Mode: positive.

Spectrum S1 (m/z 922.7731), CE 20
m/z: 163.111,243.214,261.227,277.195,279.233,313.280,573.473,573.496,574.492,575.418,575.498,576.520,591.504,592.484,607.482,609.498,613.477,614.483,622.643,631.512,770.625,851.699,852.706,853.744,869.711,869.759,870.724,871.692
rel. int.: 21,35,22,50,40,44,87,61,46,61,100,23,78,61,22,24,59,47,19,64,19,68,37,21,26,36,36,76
label: C11H15O+,-,-,C21H25+,C18H31O2+,-,C33H65O7+,-,-,C31H59O9+,-,C33H70NO6+,-,-,-,-,-,-,-,C36H71O8+,-,C51H95O9+ (loss of C4H9N),C54H94NO6+ (loss of CH10O3),C52H101O8+ (loss of C3H3NO),-,-,C54H96NO7+ (loss of CH8O2),-
Assignment: Composition C55H104NO9+; not identified further. A better scan would help confirm this. Confidence 0.94. RT = 4.8 min

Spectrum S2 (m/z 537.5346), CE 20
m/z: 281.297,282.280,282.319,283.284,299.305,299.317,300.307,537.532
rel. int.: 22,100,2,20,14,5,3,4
label: C18H37N2+,C18H36NO+,-,-,C18H39N2O+,-,-,C34H69N2O2+ (precursor)
Assignment: [M+H]+ of C34H68N2O2; a weak lead is N-[2-(hexadecanoylamino)ethyl]hexadecanamide, CCCCCCCCCCCCCCCC(=O)NCCNC(=O)CCCCCCCCCCCCCCC or something close to it. Confidence 0.68. RT = 4.8 min.
Possible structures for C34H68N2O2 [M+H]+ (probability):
- N-[2-(hexadecanoylamino)ethyl]hexadecanamide, CCCCCCCCCCCCCCCC(=O)NCCNC(=O)CCCCCCCCCCCCCCC 68%
- other 32%

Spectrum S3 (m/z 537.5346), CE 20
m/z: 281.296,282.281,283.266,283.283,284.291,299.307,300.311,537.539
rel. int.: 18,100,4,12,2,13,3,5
label: C18H37N2+,C18H36NO+,-,-,-,C18H39N2O+,-,C34H69N2O2+ (precursor)
Assignment: [M+H]+ of C34H68N2O2; a weak lead is N-[2-(hexadecanoylamino)ethyl]hexadecanamide, CCCCCCCCCCCCCCCC(=O)NCCNC(=O)CCCCCCCCCCCCCCC or something close to it. Class: Fatty Acyls. Confidence 0.68. RT = 4.8 min.
Possible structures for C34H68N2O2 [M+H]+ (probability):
- N-[2-(hexadecanoylamino)ethyl]hexadecanamide, CCCCCCCCCCCCCCCC(=O)NCCNC(=O)CCCCCCCCCCCCCCC 68%
- other 32%

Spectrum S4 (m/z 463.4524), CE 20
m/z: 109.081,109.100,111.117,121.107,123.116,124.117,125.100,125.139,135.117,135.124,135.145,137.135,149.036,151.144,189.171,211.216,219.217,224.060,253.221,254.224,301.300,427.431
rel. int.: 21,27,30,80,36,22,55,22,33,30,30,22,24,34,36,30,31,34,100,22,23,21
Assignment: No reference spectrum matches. No formula scored well. Losses from the precursor: 2 H2O to 427.431. Low-mass fragments fit 135.117 C10H15+, 111.117 C8H15+. RT = 4.8 min

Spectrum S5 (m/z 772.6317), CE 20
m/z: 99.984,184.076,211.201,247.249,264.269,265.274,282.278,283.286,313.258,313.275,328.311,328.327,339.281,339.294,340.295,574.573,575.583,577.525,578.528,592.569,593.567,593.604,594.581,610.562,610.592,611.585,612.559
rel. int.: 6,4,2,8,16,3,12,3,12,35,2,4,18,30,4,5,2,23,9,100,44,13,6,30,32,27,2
label: -,C12H10NO+,-,-,C18H34N+,-,C18H36NO+,-,-,C19H37O3+,-,-,-,-,-,-,-,-,-,C38H74NO3+ (loss of C6H12O6),C42H73O+ (loss of C2H13NO8),C43H77+ (loss of CH9NO9),C38H76NO3+ (loss of C6H10O6),-,C42H76NO+ (loss of C2H10O8),-,-
Assignment: Ion C44H86NO9+, likely [M+H]+ of C44H85NO9; structure open. Confidence 0.87. RT = 4.8 min

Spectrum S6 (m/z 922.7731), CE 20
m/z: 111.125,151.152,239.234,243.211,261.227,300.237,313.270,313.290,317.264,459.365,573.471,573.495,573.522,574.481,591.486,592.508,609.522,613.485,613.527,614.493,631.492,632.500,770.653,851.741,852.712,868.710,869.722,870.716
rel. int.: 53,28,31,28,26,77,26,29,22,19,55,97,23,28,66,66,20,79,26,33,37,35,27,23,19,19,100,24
label: -,-,-,C18H27+,-,-,-,C23H37+,-,-,C33H65O7+,-,C38H69O3+,C36H64NO4+,-,-,-,-,-,-,-,-,C45H88NO8+ (loss of C10H16O),-,C54H94NO6+ (loss of CH10O3),-,C55H97O7+ (loss of 2 H2O + NH3),C54H96NO7+ (loss of CH8O2)
Assignment: Composition C55H104NO9+; not identified further. A better scan would help confirm this. Confidence 0.93. RT = 4.8 min

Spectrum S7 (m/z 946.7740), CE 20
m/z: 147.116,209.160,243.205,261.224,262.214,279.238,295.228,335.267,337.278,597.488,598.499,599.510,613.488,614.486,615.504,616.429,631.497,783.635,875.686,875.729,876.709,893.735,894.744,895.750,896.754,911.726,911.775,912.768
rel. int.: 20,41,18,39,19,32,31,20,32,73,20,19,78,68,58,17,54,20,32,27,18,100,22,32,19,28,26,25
label: C11H15+,-,-,-,-,-,C18H31O3+,-,-,C39H65O4+,C35H68NO6+,-,-,-,-,-,C39H67O6+,C46H87O9+ (loss of C11H17N),-,C54H99O8+ (loss of C3H5NO),C56H94NO6+ (loss of CH10O3),-,C53H100NO9+ (loss of C4H4),-,C53H102NO9+ (loss of C4H2),C57H99O8+ (loss of H2O + NH3),-,-
Assignment: Composition C57H104NO9+; not identified further. A better scan would help confirm this. Confidence 0.95. RT = 4.8 min

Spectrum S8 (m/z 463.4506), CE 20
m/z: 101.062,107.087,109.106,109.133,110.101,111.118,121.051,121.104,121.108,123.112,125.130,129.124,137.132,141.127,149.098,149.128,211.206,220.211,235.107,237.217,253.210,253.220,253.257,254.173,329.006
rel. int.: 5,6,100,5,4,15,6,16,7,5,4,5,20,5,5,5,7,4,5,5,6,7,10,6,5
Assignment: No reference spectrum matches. No formula scored well. Low-mass fragments fit 111.118 C8H15+, 107.087 C8H11+. RT = 4.8 min

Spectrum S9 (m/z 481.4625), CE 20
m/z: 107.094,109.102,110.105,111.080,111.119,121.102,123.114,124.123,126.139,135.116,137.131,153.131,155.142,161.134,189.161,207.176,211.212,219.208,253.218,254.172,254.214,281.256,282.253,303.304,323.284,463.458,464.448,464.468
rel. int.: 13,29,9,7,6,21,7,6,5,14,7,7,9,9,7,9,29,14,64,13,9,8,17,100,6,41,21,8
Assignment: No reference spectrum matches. No formula scored well. Low-mass fragments fit 121.102 C9H13+, 109.102 C8H13+. RT = 4.8 min

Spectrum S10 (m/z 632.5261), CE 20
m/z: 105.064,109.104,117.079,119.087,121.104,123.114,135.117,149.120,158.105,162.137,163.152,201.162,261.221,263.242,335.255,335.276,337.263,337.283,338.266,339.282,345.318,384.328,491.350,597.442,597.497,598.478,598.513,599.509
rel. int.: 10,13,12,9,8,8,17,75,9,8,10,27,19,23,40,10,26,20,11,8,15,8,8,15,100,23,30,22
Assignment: Composition C39H70NO5+; not identified further. RT = 4.8 min

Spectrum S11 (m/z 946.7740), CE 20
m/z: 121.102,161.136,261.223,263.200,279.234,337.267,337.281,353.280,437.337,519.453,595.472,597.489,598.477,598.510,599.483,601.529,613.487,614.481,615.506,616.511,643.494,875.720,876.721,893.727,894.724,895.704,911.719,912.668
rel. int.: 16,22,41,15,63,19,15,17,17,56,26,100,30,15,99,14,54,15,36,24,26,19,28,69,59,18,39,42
label: C9H13+,-,C18H29O+,C17H27O2+,-,-,-,-,-,C37H59O+,-,C39H65O4+,-,-,C35H67O7+,-,C39H65O5+,C38H64NO5+,-,C35H70NO7+,C40H67O6+,-,-,C57H97O7+ (loss of 2 H2O + NH3),C56H96NO7+ (loss of CH8O2),-,-,-
Assignment: Composition C57H104NO9+; not identified further. A better scan would help confirm this. Confidence 0.95. RT = 4.8 min

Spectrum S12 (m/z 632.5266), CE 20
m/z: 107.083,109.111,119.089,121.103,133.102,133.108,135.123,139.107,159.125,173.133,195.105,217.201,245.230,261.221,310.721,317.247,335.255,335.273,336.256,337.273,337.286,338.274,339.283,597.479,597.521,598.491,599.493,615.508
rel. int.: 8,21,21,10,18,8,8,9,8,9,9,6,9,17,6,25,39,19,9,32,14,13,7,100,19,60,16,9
label: -,-,-,-,C10H13+,-,-,-,-,C13H17+,-,-,-,C18H29O+,-,C21H33O2+,C21H35O3+,C25H35+,-,C21H37O3+,-,-,-,-,-,-,-,-
Assignment: Ion formula probably C39H70NO5+. Class: Glycerolipids. Confidence 0.87. RT = 4.8 min

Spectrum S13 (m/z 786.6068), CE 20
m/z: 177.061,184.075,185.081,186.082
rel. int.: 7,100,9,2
label: -,C12H10NO+,-,-
Assignment: Composition C44H85NO8P+; not identified further. A better scan would help confirm this. Confidence 0.91. RT = 4.8 min

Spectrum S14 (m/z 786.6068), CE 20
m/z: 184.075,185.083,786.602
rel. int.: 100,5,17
label: C12H10NO+,-,C44H85NO8P+ (precursor)
Assignment: Ion formula probably C44H85NO8P+. Confidence 0.86. RT = 4.8 min

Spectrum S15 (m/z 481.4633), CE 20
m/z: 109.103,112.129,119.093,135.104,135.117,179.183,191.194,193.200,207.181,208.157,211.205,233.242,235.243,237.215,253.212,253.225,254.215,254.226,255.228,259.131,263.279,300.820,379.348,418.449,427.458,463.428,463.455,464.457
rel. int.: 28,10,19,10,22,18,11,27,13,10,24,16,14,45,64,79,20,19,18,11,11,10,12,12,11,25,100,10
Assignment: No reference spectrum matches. No formula scored well. Losses from the precursor: H2O to 463.455. Low-mass fragments fit 135.117 C10H15+. RT = 4.8 min

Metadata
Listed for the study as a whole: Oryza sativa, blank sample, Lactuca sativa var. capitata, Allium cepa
Acquired on: Waters Xevo G2 Q-Tof
Run details: tissue: seed; cultivar: Rokujo oomugi; organism: Hordeum vulgare
Title: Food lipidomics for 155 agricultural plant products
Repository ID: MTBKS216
